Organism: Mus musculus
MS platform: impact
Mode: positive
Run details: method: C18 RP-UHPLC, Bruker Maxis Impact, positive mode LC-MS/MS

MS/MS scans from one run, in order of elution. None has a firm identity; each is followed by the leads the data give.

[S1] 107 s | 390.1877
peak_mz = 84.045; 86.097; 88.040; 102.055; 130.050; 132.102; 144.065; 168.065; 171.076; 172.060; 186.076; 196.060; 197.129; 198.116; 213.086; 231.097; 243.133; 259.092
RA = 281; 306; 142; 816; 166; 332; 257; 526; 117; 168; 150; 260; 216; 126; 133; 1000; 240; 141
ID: C16H28N3O8+; most likely C16H27N3O8 as [M+H]+. No structure assigned.
Fragment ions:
  84.045 = C4H6NO+
  86.097 = C5H12N+
  88.040 = C3H6NO2+
  102.055 = C4H8NO2+
  130.050 = C5H8NO3+
  132.102 = C6H14NO2+
  144.065 = C6H10NO3+
  168.065 = C8H10NO3+
  171.076 = C7H11N2O3+
  172.060 = C7H10NO4+
  186.076 = C8H12NO4+
  196.060 = C9H10NO4+ loss of C7H18N2O4
  197.129 = C10H17N2O2+ loss of C6H11NO6
  213.086 = C9H13N2O4+ loss of C7H15NO4
  231.097 = C9H15N2O5+ loss of C7H13NO3
  243.133 = C11H19N2O4+ loss of C5H9NO4
  259.092 = C10H15N2O6+ loss of C6H13NO2

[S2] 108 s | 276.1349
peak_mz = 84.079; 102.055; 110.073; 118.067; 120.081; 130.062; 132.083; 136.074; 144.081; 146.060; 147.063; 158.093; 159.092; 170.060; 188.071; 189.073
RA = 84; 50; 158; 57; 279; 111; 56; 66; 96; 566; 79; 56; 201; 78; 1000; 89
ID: Tentatively Alanyl-tryptophan, CC(N)C(=O)NC(Cc1c[nH]c2ccccc12)C(=O)O or a related isomer (C14H17N3O3, [M+H]+). Likely class: Carboxylic acids and derivatives.
Ranked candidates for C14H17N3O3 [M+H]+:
  0.70 Alanyl-tryptophan, CC(N)C(=O)NC(Cc1c[nH]c2ccccc12)C(=O)O
  0.30 something else
Fragment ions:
  102.055 = C4H8NO2+ loss of C10H10N2O
  130.062 = C4H8N3O2+ loss of C10H10O
  144.081 = C10H10N+ loss of C4H8N2O3
  146.060 = C9H8NO+ loss of C5H10N2O2
  158.093 = C6H12N3O2+ loss of C8H6O
  159.092 = C10H11N2+ loss of C4H7NO3
  170.060 = C11H8NO+ loss of C3H10N2O2
  188.071 = C11H10NO2+ loss of C3H8N2O

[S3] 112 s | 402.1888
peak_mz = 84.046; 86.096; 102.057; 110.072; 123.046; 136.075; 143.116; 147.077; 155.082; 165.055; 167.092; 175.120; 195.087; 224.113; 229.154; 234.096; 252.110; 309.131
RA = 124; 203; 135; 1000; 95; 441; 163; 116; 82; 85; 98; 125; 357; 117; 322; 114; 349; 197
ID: Small ions: 102.057 C4H8NO2+, 86.096 C5H12N+, 84.046 C4H6NO+. Ranked ion formulas (unconfirmed): C17H28N3O8+ (score 0.15, explains 92%). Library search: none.

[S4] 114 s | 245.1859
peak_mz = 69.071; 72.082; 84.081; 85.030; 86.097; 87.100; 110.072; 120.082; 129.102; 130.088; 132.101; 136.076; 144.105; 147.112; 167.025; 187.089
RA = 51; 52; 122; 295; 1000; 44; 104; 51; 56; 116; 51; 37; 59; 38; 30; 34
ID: Tentatively Leucylleucine, CC(C)CC(N)C(=O)NC(CC(C)C)C(=O)O or a related isomer (C12H24N2O3, [M+H]+). Likely class: Carboxylic acids and derivatives.
Ranked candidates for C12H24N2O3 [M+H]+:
  0.53 Leucylleucine, CC(C)CC(N)C(=O)NC(CC(C)C)C(=O)O
  0.05 H-Leu-Ile-OH, CCC(C)C(NC(=O)C(N)CC(C)C)C(=O)O
  0.04 H-Ile-Leu-OH, CCC(C)C(N)C(=O)NC(CC(C)C)C(=O)O
  0.03 Isoleucylisoleucine, CCC(C)C(N)C(=O)NC(C(=O)O)C(C)CC
  0.35 something else
Fragment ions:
  69.071 = C5H9+ loss of C7H16N2O3
  72.082 = C4H10N+ loss of C8H15NO3
  84.081 = C5H10N+ loss of C7H15NO3
  85.030 = C4H5O2+ loss of C8H20N2O
  86.097 = C5H12N+ loss of C7H13NO3
  129.102 = C6H13N2O+ loss of C6H12O2
  130.088 = C6H12NO2+ loss of C6H13NO
  132.101 = C6H14NO2+ loss of C6H11NO

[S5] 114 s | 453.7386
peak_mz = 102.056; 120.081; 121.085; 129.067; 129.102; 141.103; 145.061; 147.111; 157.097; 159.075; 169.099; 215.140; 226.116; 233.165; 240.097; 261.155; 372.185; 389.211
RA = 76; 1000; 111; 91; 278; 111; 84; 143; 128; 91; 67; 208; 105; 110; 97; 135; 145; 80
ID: Small ions: 102.056 C4H8NO2+. Formula: undetermined. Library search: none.

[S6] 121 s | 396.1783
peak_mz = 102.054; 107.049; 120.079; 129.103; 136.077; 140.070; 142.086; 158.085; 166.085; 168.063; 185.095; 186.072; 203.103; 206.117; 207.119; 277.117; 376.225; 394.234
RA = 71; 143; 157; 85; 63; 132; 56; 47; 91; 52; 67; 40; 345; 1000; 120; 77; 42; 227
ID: Tentatively Asp-Tyr-Val, CC(C)C(NC(=O)C(Cc1ccc(O)cc1)NC(=O)C(N)CC(=O)O)C(=O)O or a related isomer (C18H25N3O7, [M+H]+). This scan alone may not settle the call.
Ranked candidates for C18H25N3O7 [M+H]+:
  0.60 Asp-Tyr-Val, CC(C)C(NC(=O)C(Cc1ccc(O)cc1)NC(=O)C(N)CC(=O)O)C(=O)O
  0.40 something else
Fragment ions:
  102.054 = C4H8NO2+
  107.049 = C7H7O+
  129.103 = C6H13N2O+
  136.077 = C8H10NO+
  140.070 = C7H10NO2+
  142.086 = C7H12NO2+
  186.072 = C3H12N3O6+
  203.103 = C8H15N2O4+ loss of C10H11NO3
  206.117 = C12H16NO2+ loss of C6H10N2O5
  277.117 = C14H17N2O4+ loss of C4H9NO3

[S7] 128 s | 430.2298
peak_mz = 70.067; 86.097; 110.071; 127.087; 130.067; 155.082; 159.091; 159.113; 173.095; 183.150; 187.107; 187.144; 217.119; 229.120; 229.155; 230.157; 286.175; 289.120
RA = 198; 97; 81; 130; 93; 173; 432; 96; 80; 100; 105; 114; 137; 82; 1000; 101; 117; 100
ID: Small ions: 86.097 C5H12N+. Formula: undetermined. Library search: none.

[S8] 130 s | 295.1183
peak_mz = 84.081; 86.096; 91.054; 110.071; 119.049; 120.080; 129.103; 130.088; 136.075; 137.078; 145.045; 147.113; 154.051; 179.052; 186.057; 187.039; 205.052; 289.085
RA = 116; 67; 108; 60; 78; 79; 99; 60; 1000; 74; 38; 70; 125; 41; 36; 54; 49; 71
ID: Small ions: 86.096 C5H12N+, 84.081 C5H10N+. Formula: undetermined. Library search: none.

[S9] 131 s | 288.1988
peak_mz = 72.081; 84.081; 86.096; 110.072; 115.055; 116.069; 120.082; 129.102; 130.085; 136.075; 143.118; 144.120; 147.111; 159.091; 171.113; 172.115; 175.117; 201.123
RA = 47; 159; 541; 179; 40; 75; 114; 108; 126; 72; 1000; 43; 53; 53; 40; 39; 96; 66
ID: Tentative composition C18H26NO2+. The call may need more than this one scan.

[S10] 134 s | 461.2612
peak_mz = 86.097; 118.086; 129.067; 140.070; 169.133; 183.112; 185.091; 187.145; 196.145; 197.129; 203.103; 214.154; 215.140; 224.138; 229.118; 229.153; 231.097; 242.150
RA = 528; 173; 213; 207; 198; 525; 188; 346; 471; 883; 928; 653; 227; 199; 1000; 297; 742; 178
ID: Tentative composition C20H37N4O8+.
Ranked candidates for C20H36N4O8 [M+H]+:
  0.11 CC(C)CC(N)C(=O)NC(C(=O)NC(CCC(=O)O)C(=O)NC(C(=O)O)C(C)C)C(C)O (in silico)
  0.03 CCC(C)C(N)C(=O)NC(C(=O)NC(CCC(=O)O)C(=O)NC(C(=O)O)C(C)C)C(C)O (in silico)
  0.86 something else
Fragment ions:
  86.097 = C5H12N+
  118.086 = C5H12NO2+
  129.067 = C5H9N2O2+
  140.070 = C7H10NO2+
  169.133 = C9H17N2O+
  183.112 = C9H15N2O2+
  185.091 = C8H13N2O3+
  187.145 = C9H19N2O2+
  196.145 = C10H18N3O+
  197.129 = C10H17N2O2+
  203.103 = C8H15N2O4+
  214.154 = C10H20N3O2+
  215.140 = C10H19N2O3+
  229.118 = C10H17N2O4+
  229.153 = C11H21N2O3+
  231.097 = C9H15N2O5+
  242.150 = C11H20N3O3+

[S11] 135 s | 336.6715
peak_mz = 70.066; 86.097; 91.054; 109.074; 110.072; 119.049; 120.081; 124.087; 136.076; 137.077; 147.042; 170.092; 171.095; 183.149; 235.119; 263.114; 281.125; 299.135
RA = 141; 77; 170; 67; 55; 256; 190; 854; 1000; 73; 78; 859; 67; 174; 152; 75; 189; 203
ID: Small ions: 86.097 C5H12N+, 70.066 C4H8N+. Formula: undetermined. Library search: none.

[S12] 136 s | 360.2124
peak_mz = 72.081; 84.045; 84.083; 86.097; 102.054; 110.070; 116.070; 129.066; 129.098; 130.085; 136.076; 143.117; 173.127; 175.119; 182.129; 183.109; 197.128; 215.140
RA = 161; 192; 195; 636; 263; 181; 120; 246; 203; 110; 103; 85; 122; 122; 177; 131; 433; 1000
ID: Tentatively Glu-Val-Leu, CC(C)CC(NC(=O)C(NC(=O)C(N)CCC(=O)O)C(C)C)C(=O)O or a related isomer (C16H29N3O6, [M+H]+). This scan alone may not settle the call.
Ranked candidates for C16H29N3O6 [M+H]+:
  0.10 Glu-Val-Leu, CC(C)CC(NC(=O)C(NC(=O)C(N)CCC(=O)O)C(C)C)C(=O)O
  0.08 Glu-Leu-Val, CC(C)CC(NC(=O)C(N)CCC(=O)O)C(=O)NC(C(=O)O)C(C)C
  0.04 Glu-Val-Ile, CCC(C)C(NC(=O)C(NC(=O)C(N)CCC(=O)O)C(C)C)C(=O)O
  0.03 Glu-Ile-Val, CCC(C)C(NC(=O)C(N)CCC(=O)O)C(=O)NC(C(=O)O)C(C)C
  0.75 something else
Fragment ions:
  72.081 = C4H10N+
  84.045 = C4H6NO+
  86.097 = C5H12N+
  102.054 = C4H8NO2+
  116.070 = C5H10NO2+
  129.066 = C5H9N2O2+
  136.076 = C8H10NO+
  143.117 = C7H15N2O+
  182.129 = C9H16N3O+ loss of C7H14O5
  197.128 = C10H17N2O2+ loss of C6H13NO4
  215.140 = C10H19N2O3+ loss of C6H11NO3

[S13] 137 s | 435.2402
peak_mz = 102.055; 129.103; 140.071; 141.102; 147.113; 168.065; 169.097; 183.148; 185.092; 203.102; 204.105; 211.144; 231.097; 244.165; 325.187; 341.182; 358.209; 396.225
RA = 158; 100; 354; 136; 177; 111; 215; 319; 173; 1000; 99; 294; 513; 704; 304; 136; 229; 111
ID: Probably not a sample metabolite as such: magnesium adduct ion, MgC15H38N3O8Na+.

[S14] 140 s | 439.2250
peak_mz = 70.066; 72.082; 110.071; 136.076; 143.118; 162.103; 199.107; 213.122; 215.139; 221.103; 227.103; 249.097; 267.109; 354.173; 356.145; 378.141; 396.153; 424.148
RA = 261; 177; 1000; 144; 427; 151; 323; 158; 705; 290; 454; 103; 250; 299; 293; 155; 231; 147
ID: Small ions: 72.082 C4H10N+, 70.066 C4H8N+. Formula: undetermined. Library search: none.

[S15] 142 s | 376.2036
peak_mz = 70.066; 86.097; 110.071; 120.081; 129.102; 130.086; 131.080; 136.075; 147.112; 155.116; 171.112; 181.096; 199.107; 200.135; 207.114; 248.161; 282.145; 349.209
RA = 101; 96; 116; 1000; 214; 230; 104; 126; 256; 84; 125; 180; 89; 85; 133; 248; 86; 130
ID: Small ions: 147.112 C6H15N2O2+, 86.097 C5H12N+, 70.066 C4H8N+. Formula: undetermined. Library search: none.
